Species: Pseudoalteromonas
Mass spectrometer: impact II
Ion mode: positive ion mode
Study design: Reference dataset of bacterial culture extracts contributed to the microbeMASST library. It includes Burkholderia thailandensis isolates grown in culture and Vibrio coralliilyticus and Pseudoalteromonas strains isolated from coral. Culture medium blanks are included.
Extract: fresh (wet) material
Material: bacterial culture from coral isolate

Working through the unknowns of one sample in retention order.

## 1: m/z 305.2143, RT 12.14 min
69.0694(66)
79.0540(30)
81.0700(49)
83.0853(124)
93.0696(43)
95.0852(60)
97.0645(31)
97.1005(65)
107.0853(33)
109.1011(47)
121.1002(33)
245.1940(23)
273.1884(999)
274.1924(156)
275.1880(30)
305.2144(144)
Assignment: Mass differences fit CH4O to 273.1884. Fragments with one fitting formula: 97.1005 C7H13+, 95.0852 C7H11+, 83.0853 C6H11+, 69.0694 C5H9+. Tentative formulas, best first: C16H33O3S+, score 0.36. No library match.

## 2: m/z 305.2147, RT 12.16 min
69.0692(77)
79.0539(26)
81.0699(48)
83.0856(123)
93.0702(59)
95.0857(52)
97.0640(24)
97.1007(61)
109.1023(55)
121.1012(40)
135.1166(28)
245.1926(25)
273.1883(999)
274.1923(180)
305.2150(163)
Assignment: Mass differences fit CH4O to 273.1883. Tentative formulas, best first: C16H33O3S+, score 0.86. Top candidate: [M+H]+ of C16H32O3S. Under C16H33O3S+: main product ions: 273.1883 C15H29O2S+, 97.1007 C7H13+, 95.0857 C7H11+, 93.0702 C7H9+, 83.0856 C6H11+, 81.0699 C6H9+, 69.0692 C5H9+. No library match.

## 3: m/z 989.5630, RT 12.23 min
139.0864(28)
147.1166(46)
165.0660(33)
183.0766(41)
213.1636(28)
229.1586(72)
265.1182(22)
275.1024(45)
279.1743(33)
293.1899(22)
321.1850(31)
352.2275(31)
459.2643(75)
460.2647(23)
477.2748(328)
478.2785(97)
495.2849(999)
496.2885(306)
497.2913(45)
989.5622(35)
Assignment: Best ion formula, uncertain: C58H77N4O10+.
Peak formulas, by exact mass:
147.1166 C11H15+
183.0766 C8H11N2O3+
229.1586 C16H21O+
275.1024 C14H15N2O4+
477.2748 C29H37N2O4+
495.2849 C29H39N2O5+
989.5622 C58H77N4O10+ precursor

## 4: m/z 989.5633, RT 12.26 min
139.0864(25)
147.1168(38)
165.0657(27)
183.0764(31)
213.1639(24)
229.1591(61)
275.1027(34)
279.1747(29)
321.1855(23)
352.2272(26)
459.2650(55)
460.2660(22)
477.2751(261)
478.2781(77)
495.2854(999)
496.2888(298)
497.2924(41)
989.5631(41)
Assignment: Best ion formula, uncertain: C58H77N4O10+.
Peak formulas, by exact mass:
229.1591 C16H21O+
477.2751 C29H37N2O4+
495.2854 C29H39N2O5+
989.5631 C58H77N4O10+ precursor

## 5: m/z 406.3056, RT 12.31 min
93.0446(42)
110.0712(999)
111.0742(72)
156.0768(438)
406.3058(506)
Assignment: Likely formula C23H39N3O3 ([M+H]+, ion C23H40N3O3+). Likely class: Carboxylic acids and derivatives.
Peak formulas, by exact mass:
93.0446 C5H5N2+
110.0712 C5H8N3+
156.0768 C6H10N3O2+
406.3058 C23H40N3O3+ precursor

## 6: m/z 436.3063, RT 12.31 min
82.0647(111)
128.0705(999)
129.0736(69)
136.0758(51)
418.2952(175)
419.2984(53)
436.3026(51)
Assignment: Composition C25H42NO5+; not identified further. This scan alone may not settle the call.
Peak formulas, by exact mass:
82.0647 C5H8N+
128.0705 C6H10NO2+
136.0758 C8H10NO+
418.2952 C25H40NO4+ (loss of H2O)
436.3026 C25H42NO5+ precursor

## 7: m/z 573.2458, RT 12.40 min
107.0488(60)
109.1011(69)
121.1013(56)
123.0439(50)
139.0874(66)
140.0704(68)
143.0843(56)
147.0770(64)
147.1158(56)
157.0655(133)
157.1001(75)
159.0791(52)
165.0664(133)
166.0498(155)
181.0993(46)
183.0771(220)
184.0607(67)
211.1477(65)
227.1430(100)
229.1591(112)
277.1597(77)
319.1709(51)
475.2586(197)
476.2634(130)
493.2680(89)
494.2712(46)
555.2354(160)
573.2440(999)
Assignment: Mass differences fit H2O to 555.2354. Fragments with one fitting formula: 140.0704 C7H10NO2+, 123.0439 C7H7O2+, 121.1013 C9H13+, 109.1011 C8H13+. Tentative formulas, best first: C30H41N2O5S2+, score 0.47. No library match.

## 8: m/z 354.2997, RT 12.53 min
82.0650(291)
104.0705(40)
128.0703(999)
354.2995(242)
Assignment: Best ion formula, uncertain: C21H40NO3+.
Candidates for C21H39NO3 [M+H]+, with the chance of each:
C=CCCCCCCCCCOCC1CCCN1C(=O)OC(C)(C)C: 0.27
other: 0.73
Peak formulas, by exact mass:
82.0650 C5H8N+
104.0705 C4H10NO2+
128.0703 C6H10NO2+
354.2995 C21H40NO3+ precursor

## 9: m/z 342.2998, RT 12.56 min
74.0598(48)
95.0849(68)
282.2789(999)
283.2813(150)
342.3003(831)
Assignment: Likely formula C20H39NO3 ([M+H]+, ion C20H40NO3+).
Peak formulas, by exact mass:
74.0598 C3H8NO+
95.0849 C7H11+
282.2789 C18H36NO+ (loss of C2H4O2)
342.3003 C20H40NO3+ precursor

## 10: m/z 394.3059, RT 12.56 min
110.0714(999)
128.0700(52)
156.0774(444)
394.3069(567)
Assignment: [M+H]+ of C22H39N3O3; probably C16:0 N-Acyl Histidine, CCCCCCCCCCCCCCCC(=O)NC(Cc1cnc[nH]1)C(=O)O or a near isomer. Likely class: Carboxylic acids and derivatives.
Candidates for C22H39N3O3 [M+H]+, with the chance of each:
C16:0 N-Acyl Histidine, CCCCCCCCCCCCCCCC(=O)NC(Cc1cnc[nH]1)C(=O)O: 0.15
other: 0.85
Peak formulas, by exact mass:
110.0714 C5H8N3+
128.0700 C6H10NO2+
156.0774 C6H10N3O2+
394.3069 C22H40N3O3+ precursor

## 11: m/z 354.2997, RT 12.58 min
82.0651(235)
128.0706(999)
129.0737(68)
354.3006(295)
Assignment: Best ion formula, uncertain: C21H40NO3+.
Candidates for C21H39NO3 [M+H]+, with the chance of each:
C=CCCCCCCCCCOCC1CCCN1C(=O)OC(C)(C)C: 0.15
other: 0.85
Peak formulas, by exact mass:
82.0651 C5H8N+
128.0706 C6H10NO2+
354.3006 C21H40NO3+ precursor

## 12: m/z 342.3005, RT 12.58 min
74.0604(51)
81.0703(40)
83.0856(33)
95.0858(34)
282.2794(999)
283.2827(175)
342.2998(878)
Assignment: Likely formula C20H39NO3 ([M+H]+, ion C20H40NO3+).
Peak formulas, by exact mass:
74.0604 C3H8NO+
81.0703 C6H9+
282.2794 C18H36NO+ (loss of C2H4O2)
342.2998 C20H40NO3+ precursor

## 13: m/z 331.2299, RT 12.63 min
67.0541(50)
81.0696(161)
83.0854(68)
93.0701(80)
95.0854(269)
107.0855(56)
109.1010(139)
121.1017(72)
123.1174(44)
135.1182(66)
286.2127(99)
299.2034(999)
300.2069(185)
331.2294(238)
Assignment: Mass differences fit CH4O to 299.2034. Fragments with one fitting formula: 121.1017 C9H13+, 109.1010 C8H13+, 107.0855 C8H11+, 95.0854 C7H11+, 93.0701 C7H9+, 83.0854 C6H11+, 81.0696 C6H9+, 67.0541 C5H7+. Tentative formulas, best first: C18H35O3S+, score 0.20. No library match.

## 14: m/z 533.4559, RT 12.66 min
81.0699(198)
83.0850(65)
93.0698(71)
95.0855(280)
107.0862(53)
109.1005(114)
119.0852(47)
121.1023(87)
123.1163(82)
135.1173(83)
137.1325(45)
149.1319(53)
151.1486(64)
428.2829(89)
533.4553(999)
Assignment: Best ion formula, uncertain: C34H61O4+.
Peak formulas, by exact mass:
81.0699 C6H9+
83.0850 C6H11+
93.0698 C7H9+
95.0855 C7H11+
107.0862 C8H11+
109.1005 C8H13+
119.0852 C9H11+
123.1163 C9H15+
135.1173 C10H15+
137.1325 C10H17+
149.1319 C11H17+
151.1486 C11H19+
533.4553 C34H61O4+ precursor

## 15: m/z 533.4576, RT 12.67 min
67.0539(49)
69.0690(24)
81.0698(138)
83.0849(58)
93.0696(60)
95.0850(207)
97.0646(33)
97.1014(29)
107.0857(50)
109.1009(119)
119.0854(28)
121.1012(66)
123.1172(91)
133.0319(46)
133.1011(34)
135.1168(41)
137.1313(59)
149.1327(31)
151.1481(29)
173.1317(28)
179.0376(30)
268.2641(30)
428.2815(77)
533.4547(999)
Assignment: Best ion formula, uncertain: C34H61O4+.
Peak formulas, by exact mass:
67.0539 C5H7+
69.0690 C5H9+
81.0698 C6H9+
83.0849 C6H11+
93.0696 C7H9+
95.0850 C7H11+
97.0646 C6H9O+
97.1014 C7H13+
107.0857 C8H11+
109.1009 C8H13+
119.0854 C9H11+
121.1012 C9H13+
123.1172 C9H15+
133.1011 C10H13+
135.1168 C10H15+
149.1327 C11H17+
151.1481 C11H19+
173.1317 C13H17+
533.4547 C34H61O4+ precursor

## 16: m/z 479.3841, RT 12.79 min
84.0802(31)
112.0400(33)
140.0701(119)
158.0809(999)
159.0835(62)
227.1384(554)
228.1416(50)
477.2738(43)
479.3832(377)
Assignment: Best ion formula, uncertain: C28H51N2O4+. This scan alone may not settle the call.
Peak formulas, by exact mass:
140.0701 C7H10NO2+
158.0809 C7H12NO3+
227.1384 C11H19N2O3+
479.3832 C28H51N2O4+ precursor

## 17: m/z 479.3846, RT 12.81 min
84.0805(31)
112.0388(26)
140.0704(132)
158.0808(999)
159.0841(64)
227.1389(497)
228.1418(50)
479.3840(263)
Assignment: Best ion formula, uncertain: C28H51N2O4+. This scan alone may not settle the call.
Peak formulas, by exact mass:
140.0704 C7H10NO2+
158.0808 C7H12NO3+
227.1389 C11H19N2O3+
479.3840 C28H51N2O4+ precursor

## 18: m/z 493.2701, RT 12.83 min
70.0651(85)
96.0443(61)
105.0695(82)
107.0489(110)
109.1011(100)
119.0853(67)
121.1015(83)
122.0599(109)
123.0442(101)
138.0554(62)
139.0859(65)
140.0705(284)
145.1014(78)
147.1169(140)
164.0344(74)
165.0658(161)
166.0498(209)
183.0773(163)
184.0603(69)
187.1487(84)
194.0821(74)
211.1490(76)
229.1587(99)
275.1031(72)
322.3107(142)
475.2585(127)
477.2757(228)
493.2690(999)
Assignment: Likely formula C29H36N2O5 ([M+H]+, ion C29H37N2O5+).
Peak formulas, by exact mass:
70.0651 C4H8N+
96.0443 C5H6NO+
105.0695 C8H9+
107.0489 C7H7O+
109.1011 C8H13+
119.0853 C9H11+
121.1015 C9H13+
122.0599 C7H8NO+
123.0442 C7H7O2+
138.0554 C7H8NO2+
139.0859 C7H11N2O+
140.0705 C7H10NO2+
145.1014 C11H13+
147.1169 C11H15+
164.0344 C8H6NO3+
165.0658 C8H9N2O2+
166.0498 C8H8NO3+
183.0773 C8H11N2O3+
184.0603 C8H10NO4+
187.1487 C14H19+
194.0821 C10H12NO3+
211.1490 C16H19+
229.1587 C16H21O+
275.1031 C14H15N2O4+
475.2585 C29H35N2O4+ (loss of H2O)
493.2690 C29H37N2O5+ precursor

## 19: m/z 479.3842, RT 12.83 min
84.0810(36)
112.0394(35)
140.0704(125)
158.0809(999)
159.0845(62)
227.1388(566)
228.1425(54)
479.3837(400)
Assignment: Best ion formula, uncertain: C28H51N2O4+. This scan alone may not settle the call.
Peak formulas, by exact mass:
140.0704 C7H10NO2+
158.0809 C7H12NO3+
227.1388 C11H19N2O3+
479.3837 C28H51N2O4+ precursor
